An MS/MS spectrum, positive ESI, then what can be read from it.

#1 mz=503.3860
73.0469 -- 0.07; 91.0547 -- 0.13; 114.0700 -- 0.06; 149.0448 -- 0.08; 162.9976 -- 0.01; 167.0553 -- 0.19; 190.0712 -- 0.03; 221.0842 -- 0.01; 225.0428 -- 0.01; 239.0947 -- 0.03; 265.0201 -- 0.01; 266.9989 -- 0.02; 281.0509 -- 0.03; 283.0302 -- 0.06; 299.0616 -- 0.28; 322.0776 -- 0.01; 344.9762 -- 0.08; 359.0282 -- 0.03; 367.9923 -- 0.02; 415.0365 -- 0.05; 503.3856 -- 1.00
Fragments with one fitting formula: 167.0553 C6H7N4O2+, 149.0448 C6H5N4O+. Formula: undetermined. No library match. Eluted at 22.1 min.

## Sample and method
Sample origin: Caenorhabditis elegans
MS platform: Q Exactive HF
Run details: method: positive ion mode; material: spent medium (exo-metabolome); genotype: cest-33 mutant
Data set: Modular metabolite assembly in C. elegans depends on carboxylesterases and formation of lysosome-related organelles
Tags: metabolomics, C. elegans, carboxylesterase, biosynthesis, Lysosome related organelles, Gut granules
